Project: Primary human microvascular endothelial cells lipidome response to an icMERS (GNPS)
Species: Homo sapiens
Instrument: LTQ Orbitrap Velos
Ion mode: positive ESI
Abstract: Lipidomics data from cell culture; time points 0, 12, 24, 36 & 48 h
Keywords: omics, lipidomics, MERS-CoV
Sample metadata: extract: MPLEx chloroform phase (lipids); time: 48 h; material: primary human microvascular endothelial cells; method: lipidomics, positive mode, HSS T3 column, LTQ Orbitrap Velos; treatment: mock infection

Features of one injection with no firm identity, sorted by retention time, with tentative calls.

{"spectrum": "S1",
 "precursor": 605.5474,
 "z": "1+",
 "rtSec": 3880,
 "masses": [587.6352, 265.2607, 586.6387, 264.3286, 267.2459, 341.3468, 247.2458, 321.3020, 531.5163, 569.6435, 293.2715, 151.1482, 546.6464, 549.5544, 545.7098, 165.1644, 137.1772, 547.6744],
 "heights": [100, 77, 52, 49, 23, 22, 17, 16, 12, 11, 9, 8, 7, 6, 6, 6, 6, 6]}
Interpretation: Tentative composition C39H73O4+.

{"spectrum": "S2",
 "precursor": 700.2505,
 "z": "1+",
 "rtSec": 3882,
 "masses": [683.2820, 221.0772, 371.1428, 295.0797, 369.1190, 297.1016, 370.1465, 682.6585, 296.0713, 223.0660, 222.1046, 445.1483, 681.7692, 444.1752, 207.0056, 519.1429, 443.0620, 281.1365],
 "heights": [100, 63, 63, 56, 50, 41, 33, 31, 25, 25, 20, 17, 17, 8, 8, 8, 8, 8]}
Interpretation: Reads as siloxane background ion. This scan alone may not settle the call.

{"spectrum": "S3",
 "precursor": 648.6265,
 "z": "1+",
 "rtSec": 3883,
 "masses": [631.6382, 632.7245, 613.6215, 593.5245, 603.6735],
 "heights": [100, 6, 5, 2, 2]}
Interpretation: The ion is C42H82NO3+. This scan alone may not settle the call. Some main peaks are unassigned, so the spectrum may be mixed.

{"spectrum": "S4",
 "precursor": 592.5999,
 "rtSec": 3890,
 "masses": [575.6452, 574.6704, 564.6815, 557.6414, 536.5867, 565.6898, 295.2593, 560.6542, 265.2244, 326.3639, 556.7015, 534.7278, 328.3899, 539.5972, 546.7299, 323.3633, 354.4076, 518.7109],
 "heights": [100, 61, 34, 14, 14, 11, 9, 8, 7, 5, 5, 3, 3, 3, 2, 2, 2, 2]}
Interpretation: Reads as inorganic or metal-containing ion.

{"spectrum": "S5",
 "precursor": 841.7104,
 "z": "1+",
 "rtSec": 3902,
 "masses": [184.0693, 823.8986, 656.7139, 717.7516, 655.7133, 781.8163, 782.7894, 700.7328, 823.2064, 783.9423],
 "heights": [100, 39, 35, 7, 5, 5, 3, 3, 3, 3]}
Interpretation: Tentative composition C49H98N2O6P+.

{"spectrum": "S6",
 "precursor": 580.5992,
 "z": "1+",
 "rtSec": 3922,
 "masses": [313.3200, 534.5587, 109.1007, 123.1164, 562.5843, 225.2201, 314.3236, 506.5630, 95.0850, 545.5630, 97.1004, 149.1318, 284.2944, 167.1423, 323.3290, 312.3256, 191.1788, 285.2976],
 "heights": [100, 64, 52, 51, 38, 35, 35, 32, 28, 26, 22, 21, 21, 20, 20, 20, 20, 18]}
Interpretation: Tentative composition C38H78NO2+. This scan alone may not settle the call.
Peak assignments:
  m/z 95.0850 C7H11+
  m/z 97.1004 C7H13+
  m/z 109.1007 C8H13+
  m/z 123.1164 C9H15+
  m/z 149.1318 C11H17+
  m/z 167.1423 C11H19O+
  m/z 191.1788 C14H23+
  m/z 225.2201 C15H29O+
  m/z 284.2944 C18H38NO+
  m/z 312.3256 C20H42NO+
  m/z 323.3290 C22H43O+
  m/z 506.5630 C35H72N+ (C3H6O2 lost)
  m/z 534.5587 C36H72NO+ (C2H6O lost)
  m/z 545.5630 C38H73O+ (H2O + NH3 lost)

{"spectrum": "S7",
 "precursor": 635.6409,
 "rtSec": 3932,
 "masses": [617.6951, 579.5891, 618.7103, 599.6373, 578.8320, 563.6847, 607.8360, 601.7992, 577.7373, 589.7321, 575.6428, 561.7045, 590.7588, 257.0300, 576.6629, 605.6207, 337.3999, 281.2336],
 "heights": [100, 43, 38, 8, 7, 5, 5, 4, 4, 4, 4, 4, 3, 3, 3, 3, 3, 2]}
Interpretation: Reads as inorganic or metal-containing ion.

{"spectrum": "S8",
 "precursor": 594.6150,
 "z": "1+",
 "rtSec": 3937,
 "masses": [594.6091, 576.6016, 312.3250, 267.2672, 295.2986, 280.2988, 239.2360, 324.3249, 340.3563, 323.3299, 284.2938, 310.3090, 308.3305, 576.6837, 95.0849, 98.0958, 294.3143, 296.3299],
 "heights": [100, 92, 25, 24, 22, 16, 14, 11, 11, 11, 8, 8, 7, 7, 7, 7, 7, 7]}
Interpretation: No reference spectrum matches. Formula: undetermined. Low-mass fragments fit 98.0958 C6H12N+, 95.0849 C7H11+.

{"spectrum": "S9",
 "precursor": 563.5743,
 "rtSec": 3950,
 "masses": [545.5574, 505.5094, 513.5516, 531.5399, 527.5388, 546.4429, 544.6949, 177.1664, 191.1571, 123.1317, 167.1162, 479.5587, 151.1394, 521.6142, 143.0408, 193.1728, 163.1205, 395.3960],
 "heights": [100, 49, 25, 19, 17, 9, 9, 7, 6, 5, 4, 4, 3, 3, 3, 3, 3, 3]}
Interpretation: The ion is C38H75O2+. This scan alone may not settle the call.

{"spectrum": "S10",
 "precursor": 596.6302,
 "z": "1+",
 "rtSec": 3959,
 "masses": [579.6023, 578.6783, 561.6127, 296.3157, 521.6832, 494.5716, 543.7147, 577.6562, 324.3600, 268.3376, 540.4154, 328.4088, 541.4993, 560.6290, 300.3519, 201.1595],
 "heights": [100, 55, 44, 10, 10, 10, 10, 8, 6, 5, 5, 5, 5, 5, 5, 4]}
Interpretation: Tentative composition C39H82NO2+.

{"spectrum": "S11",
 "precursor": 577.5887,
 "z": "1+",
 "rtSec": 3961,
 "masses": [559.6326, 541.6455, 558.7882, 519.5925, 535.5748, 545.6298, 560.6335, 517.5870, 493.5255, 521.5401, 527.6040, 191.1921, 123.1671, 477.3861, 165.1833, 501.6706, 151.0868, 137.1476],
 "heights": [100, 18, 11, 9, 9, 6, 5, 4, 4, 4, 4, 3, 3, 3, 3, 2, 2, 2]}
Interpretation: Tentative composition C39H77O2+. This scan alone may not settle the call.

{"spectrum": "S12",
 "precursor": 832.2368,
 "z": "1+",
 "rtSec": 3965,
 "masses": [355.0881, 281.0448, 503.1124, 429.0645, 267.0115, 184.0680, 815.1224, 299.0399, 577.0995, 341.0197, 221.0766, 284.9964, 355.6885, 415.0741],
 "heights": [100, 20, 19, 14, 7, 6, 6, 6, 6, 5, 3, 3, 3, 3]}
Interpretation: Reads as siloxane background ion. This scan alone may not settle the call.

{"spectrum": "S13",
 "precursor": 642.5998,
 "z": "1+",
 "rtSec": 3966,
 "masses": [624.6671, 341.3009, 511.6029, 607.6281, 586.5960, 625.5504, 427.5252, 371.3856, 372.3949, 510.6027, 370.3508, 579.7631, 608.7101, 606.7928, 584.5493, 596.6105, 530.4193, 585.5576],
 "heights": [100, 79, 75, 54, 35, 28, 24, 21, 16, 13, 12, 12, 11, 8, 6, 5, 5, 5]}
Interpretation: Tentative composition C39H80NO5+.

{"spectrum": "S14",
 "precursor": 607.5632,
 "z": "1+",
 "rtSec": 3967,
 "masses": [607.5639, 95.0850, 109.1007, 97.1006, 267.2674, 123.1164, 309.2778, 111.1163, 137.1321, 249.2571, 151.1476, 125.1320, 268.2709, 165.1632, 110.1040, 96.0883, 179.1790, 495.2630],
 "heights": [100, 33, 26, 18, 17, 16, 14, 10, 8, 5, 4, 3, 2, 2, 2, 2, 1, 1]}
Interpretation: The ion is C39H75O4+. Class: Glycerolipids.
Peak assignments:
  m/z 95.0850 C7H11+
  m/z 97.1006 C7H13+
  m/z 109.1007 C8H13+
  m/z 111.1163 C8H15+
  m/z 123.1164 C9H15+
  m/z 125.1320 C9H17+
  m/z 137.1321 C10H17+
  m/z 151.1476 C11H19+
  m/z 165.1632 C12H21+
  m/z 179.1790 C13H23+
  m/z 249.2571 C18H33+
  m/z 267.2674 C18H35O+
  m/z 309.2778 C20H37O2+
  m/z 607.5639 C39H75O4+ (precursor)

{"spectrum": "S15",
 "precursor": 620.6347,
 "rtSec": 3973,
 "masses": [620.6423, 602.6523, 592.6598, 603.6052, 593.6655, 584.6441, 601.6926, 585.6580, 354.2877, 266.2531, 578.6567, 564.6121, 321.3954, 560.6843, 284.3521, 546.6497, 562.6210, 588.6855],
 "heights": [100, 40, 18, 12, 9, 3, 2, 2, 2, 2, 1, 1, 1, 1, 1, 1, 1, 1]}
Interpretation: Reads as inorganic or metal-containing ion.

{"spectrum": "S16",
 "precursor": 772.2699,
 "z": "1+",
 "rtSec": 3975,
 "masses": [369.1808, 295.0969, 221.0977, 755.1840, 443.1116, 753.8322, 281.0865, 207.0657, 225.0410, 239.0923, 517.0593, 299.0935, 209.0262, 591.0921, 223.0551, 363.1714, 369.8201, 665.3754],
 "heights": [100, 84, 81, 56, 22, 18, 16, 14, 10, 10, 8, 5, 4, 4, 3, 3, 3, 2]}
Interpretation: Reads as siloxane background ion. This scan alone may not settle the call.

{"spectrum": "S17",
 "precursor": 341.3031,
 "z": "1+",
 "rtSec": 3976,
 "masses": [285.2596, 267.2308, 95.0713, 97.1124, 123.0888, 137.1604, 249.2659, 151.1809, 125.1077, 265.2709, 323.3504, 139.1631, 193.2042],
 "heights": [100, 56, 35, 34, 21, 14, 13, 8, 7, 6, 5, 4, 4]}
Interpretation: Tentative composition C21H41O3+. This scan alone may not settle the call.

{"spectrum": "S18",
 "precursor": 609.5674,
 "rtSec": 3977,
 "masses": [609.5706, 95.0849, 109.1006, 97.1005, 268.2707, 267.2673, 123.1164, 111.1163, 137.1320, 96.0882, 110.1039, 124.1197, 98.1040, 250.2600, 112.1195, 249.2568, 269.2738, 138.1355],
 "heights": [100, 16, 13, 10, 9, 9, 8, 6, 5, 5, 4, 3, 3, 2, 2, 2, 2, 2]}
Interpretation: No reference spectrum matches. Formula: undetermined. Low-mass fragments fit 137.1320 C10H17+, 123.1164 C9H15+, 111.1163 C8H15+, 109.1006 C8H13+, 97.1005 C7H13+, 95.0849 C7H11+.

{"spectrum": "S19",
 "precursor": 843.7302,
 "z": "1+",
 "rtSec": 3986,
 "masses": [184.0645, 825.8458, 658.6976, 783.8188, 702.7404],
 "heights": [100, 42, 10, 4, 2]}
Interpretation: Tentatively the lipid SM 44:1;O2 (C49H99N2O6P, [M+H]+). This scan alone may not settle the call.

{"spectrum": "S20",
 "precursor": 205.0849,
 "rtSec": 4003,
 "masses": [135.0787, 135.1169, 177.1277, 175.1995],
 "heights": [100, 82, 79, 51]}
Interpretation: Tentative composition C12H13O3+. This scan alone may not settle the call.

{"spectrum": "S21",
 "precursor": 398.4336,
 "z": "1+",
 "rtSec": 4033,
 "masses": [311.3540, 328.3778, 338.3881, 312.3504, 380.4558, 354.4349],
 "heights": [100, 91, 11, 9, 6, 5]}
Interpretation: Tentative composition C26H56NO+.

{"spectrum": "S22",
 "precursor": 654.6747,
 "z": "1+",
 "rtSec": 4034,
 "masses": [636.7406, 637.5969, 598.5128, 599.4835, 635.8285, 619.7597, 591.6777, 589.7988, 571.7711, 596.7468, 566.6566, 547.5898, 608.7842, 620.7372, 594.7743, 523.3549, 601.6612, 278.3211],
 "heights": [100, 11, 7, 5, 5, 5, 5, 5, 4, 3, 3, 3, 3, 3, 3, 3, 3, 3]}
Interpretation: Reads as inorganic or metal-containing ion.

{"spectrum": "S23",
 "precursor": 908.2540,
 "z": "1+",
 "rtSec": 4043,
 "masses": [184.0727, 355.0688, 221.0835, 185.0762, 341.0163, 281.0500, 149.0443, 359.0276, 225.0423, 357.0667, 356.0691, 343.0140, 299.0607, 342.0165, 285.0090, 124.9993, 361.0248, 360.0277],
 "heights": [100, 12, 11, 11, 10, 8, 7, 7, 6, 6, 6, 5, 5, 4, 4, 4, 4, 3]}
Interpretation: Reads as siloxane background ion. This scan alone may not settle the call.

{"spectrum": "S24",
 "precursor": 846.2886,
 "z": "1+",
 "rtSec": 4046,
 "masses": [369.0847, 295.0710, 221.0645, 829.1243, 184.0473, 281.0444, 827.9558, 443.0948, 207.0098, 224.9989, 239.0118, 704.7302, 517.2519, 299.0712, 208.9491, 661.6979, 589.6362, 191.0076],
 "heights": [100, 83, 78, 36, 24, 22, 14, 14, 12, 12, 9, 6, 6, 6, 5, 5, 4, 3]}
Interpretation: Reads as siloxane background ion. This scan alone may not settle the call.

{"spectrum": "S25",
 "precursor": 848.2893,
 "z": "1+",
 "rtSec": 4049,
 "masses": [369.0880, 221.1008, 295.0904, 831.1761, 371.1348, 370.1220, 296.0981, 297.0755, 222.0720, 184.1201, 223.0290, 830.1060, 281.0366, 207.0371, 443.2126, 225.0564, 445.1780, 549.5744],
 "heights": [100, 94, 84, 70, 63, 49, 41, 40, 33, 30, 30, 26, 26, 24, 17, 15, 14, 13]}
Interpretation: Reads as siloxane background ion. This scan alone may not settle the call.
